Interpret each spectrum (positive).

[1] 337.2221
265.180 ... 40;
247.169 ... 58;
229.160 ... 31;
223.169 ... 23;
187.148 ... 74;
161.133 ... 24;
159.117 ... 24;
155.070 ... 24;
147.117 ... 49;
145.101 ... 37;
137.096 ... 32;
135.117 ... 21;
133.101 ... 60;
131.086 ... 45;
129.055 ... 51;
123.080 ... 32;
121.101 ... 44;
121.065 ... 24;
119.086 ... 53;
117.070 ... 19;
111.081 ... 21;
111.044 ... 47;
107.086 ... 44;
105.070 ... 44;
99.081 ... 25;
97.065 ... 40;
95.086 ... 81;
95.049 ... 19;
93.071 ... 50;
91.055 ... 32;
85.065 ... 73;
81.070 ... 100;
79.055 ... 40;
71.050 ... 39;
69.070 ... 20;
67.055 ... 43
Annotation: Tentative formulas, best first: C16H33O7+ 0.86. The first would be C16H32O7 as [M+H]+. Under C16H33O7+: fragments: 265.180 C16H25O3+, 247.169 C16H23O2+, 223.169 C14H23O2+, 187.148 C14H19+, 161.133 C12H17+, 159.117 C12H15+, 155.070 C8H11O3+, 147.117 C11H15+, 145.101 C11H13+, 137.096 C9H13O+, 135.117 C10H15+, 133.101 C10H13+, 131.086 C10H11+, 129.055 C6H9O3+, 123.080 C8H11O+, 121.101 C9H13+, 121.065 C8H9O+, 119.086 C9H11+, 117.070 C9H9+, 111.081 C7H11O+, 111.044 C6H7O2+, 107.086 C8H11+, 105.070 C8H9+, 99.081 C6H11O+, 97.065 C6H9O+, 95.086 C7H11+, 95.049 C6H7O+, 93.071 C7H9+, 91.055 C7H7+, 85.065 C5H9O+, 81.070 C6H9+, 79.055 C6H7+, 71.050 C4H7O+, 69.070 C5H9+, 67.055 C5H7+. RT 3.8 min.

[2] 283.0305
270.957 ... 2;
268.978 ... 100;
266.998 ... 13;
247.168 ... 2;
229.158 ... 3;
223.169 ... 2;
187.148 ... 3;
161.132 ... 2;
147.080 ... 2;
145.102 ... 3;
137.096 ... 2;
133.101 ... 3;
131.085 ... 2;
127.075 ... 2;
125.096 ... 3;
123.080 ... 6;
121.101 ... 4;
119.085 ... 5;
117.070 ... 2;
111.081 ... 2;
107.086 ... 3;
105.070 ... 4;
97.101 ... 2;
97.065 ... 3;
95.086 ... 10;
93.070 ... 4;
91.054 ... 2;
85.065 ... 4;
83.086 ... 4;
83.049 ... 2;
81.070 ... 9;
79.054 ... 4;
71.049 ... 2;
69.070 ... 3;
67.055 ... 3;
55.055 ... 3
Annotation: Low-mass fragments fit 81.070 C6H9+. RT 3.9 min.

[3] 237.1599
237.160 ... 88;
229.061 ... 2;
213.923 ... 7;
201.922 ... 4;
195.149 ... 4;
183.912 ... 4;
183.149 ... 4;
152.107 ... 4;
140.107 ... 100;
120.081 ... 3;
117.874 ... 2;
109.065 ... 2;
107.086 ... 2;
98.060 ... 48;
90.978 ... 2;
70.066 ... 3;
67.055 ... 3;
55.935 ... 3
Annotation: Ion formula probably C13H21N2O2+. RT 3.9 min.
Peak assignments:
  237.160 C13H21N2O2+ precursor
  140.107 C8H14NO+ loss of C5H7NO
  98.060 C5H8NO+

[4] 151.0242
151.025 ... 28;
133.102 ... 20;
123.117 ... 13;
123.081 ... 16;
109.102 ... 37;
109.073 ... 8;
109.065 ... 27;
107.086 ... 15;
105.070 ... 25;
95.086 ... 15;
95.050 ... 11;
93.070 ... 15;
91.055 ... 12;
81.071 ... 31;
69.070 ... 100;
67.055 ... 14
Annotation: Unassigned. RT 3.9 min.

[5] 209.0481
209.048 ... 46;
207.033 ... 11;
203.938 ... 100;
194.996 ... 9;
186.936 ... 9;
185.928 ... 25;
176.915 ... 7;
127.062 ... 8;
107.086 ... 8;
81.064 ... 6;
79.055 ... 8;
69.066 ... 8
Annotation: Likely inorganic or metal-containing ion. RT 3.9 min.

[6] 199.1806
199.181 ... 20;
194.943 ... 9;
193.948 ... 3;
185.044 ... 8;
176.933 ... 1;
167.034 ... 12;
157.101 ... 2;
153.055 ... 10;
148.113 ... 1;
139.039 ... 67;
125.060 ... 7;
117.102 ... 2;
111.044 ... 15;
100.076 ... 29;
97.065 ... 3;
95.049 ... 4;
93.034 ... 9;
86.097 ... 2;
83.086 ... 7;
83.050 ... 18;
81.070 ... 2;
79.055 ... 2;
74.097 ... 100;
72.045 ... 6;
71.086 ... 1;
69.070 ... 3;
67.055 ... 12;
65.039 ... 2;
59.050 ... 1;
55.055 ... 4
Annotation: C11H23N2O+; most likely C11H22N2O as [M+H]+. No structure assigned. Class: Organic carbonic acids and derivatives. This scan alone may not settle the call. RT 3.9 min.
Peak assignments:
  199.181 C11H23N2O+ precursor
  100.076 C5H10NO+ loss of C6H13N
  95.049 C6H7O+
  93.034 C6H5O+
  83.086 C6H11+
  83.050 C5H7O+
  74.097 C4H12N+
  72.045 C3H6NO+
  67.055 C5H7+
  55.055 C4H7+
Possible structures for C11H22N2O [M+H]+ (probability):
  3-cyclohexyl-1,1-diethylurea, CCN(CC)C(=O)NC1CCCCC1 (0.18)
  none of these (0.82)

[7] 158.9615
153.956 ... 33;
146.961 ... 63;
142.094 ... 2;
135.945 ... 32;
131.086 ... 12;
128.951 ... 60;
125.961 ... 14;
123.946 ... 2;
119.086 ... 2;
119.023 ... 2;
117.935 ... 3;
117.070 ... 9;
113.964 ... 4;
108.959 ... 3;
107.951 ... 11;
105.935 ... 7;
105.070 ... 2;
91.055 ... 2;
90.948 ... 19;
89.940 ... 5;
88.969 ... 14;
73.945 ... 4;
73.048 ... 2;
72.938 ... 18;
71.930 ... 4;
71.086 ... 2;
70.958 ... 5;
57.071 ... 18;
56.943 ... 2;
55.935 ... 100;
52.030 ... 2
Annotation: Likely inorganic or metal-containing ion. RT 4.0 min.

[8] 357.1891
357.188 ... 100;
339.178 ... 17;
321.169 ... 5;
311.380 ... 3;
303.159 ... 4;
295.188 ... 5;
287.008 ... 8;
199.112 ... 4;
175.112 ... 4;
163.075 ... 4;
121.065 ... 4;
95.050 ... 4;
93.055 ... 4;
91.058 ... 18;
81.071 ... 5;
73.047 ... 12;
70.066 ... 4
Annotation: Losses from the precursor: 2 H2O to 321.169, 3 H2O to 303.159. Low-mass fragments fit 121.065 C8H9O+, 93.055 C3H9O3+. RT 4.0 min.

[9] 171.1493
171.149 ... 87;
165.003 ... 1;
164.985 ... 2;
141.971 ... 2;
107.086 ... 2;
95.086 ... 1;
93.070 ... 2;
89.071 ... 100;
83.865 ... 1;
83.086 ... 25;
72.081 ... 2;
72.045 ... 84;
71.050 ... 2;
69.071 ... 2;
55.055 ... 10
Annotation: C9H19N2O+; most likely C9H18N2O as [M+H]+. No structure assigned. RT 4.1 min.
Peak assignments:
  171.149 C9H19N2O+ precursor
  89.071 C3H9N2O+ loss of C6H10
  83.086 C6H11+ loss of C3H8N2O
  72.045 C3H6NO+ loss of C6H13N
  55.055 C4H7+
Possible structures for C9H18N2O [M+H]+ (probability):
  3-Cyclohexyl-1,1-dimethylurea, CN(C)C(=O)NC1CCCCC1 (0.28)
  none of these (0.72)

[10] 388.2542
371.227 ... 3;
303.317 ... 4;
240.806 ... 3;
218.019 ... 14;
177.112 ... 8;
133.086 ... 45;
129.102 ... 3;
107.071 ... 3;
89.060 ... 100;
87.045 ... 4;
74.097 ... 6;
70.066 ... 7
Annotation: Likely Octaethylene glycol, OCCOCCOCCOCCOCCOCCOCCOCCO (C16H34O9, [M+NH4]+). Class: Organooxygen compounds. RT 4.1 min.
Peak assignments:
  177.112 C8H17O4+ from *CCOCCOCCOCCO
  133.086 C6H13O3+ from *CCOCCOCCO
  89.060 C4H9O2+ from *CCOCCO
Possible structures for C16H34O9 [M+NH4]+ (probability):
  Octaethylene glycol, OCCOCCOCCOCCOCCOCCOCCOCCO (0.89)
  none of these (0.11)

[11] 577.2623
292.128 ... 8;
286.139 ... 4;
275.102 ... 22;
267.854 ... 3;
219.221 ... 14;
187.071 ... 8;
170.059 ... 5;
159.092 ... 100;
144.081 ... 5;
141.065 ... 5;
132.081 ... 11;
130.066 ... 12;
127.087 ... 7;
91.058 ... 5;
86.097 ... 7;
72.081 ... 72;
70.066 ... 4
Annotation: Low-mass fragments fit 159.092 C10H11N2+, 132.081 C9H10N+, 130.066 C9H8N+, 127.087 C6H11N2O+, 86.097 C5H12N+, 72.081 C4H10N+. Commonly read as 159.092 (tryptophan immonium), though other structures fit. RT 4.1 min.

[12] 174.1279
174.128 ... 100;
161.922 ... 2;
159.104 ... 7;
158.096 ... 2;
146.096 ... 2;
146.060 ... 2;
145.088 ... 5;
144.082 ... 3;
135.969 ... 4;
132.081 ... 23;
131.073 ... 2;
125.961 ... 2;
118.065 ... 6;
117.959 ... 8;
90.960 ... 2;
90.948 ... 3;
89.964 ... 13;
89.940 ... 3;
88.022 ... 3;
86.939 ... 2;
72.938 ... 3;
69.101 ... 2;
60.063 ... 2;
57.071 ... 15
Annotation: Tentatively 2,2,4-Trimethyl-1,2-dihydroquinoline, CC1=CC(C)(C)Nc2ccccc21 (C12H15N, [M+H]+). RT 4.1 min.
Peak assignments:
  174.128 C12H16N+ precursor
  159.104 C11H13N+•
  158.096 C11H12N+ loss of CH4
  146.096 C10H12N+ loss of C2H4
  145.088 C10H11N+•
  144.082 C10H10N+ loss of C2H6
  132.081 C9H10N+ loss of C3H6
  118.065 C8H8N+ loss of C4H8
  57.071 C4H9+
Possible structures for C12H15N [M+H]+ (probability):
  2,2,4-Trimethyl-1,2-dihydroquinoline, CC1=CC(C)(C)Nc2ccccc21 (0.63)
  3-tert-butyl-1H-indole, CC(C)(C)c1c[nH]c2ccccc12 (0.06)
  2-tert-butyl-3H-indole, CC(C)(C)C1=Nc2ccccc2C1 (0.04)
  none of these (0.27)

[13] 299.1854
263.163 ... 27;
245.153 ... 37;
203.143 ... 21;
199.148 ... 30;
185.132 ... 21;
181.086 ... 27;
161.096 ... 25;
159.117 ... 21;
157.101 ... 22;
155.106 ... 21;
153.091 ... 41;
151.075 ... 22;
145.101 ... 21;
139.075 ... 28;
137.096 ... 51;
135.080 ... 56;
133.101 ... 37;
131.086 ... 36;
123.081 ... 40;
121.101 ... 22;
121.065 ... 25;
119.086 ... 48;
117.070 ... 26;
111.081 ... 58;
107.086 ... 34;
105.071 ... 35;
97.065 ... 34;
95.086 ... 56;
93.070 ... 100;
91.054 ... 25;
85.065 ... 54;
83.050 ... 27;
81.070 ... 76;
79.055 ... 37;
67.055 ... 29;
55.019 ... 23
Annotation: C16H27O5+; most likely C16H26O5 as [M+H]+. No structure assigned. RT 4.1 min.
Peak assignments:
  203.143 C14H19O+ loss of C2H8O4
  199.148 C15H19+
  181.086 C10H13O3+
  161.096 C11H13O+
  159.117 C12H15+
  157.101 C12H13+
  155.106 C9H15O2+
  153.091 C9H13O2+
  151.075 C9H11O2+
  145.101 C11H13+
  139.075 C8H11O2+
  137.096 C9H13O+
  135.080 C9H11O+
  133.101 C10H13+
  131.086 C10H11+
  123.081 C8H11O+
  121.101 C9H13+
  121.065 C8H9O+
  119.086 C9H11+
  117.070 C9H9+
  111.081 C7H11O+
  107.086 C8H11+
  105.071 C8H9+
  97.065 C6H9O+
  95.086 C7H11+
  93.070 C7H9+
  91.054 C7H7+
  85.065 C5H9O+
  83.050 C5H7O+
  81.070 C6H9+
  79.055 C6H7+
  67.055 C5H7+
  55.019 C3H3O+
Possible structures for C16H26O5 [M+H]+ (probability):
  Artemether, COC1OC2OC3(C)CCC4C(C)CCC(C1C)C24OO3 (0.11)
  none of these (0.89)

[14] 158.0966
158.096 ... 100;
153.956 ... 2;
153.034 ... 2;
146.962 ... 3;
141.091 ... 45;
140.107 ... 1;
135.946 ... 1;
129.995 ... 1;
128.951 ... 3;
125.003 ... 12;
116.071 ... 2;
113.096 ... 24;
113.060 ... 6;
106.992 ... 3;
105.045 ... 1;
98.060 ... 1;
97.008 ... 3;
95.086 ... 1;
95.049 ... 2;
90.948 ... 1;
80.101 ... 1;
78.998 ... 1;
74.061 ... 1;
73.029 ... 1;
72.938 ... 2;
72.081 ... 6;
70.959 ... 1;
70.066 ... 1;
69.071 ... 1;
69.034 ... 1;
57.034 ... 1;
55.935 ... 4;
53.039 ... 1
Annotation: Unassigned. RT 4.1 min.

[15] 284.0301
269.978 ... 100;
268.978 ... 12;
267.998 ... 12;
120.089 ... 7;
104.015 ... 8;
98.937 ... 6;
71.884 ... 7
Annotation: Likely inorganic or metal-containing ion. RT 4.2 min.

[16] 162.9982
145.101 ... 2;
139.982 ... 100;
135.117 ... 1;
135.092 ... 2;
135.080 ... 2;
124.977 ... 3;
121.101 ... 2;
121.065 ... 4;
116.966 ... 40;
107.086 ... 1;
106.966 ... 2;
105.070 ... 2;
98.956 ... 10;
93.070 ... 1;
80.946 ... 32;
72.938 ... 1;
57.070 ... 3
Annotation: Likely inorganic or metal-containing ion. RT 4.3 min.

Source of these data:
Sample origin: Nostoc sp. PCC 7120
MS platform: Q Exactive HF
Method: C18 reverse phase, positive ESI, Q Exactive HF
Extract: solid-phase extraction of supernatant
Material: culture supernatant (SPE)
Study: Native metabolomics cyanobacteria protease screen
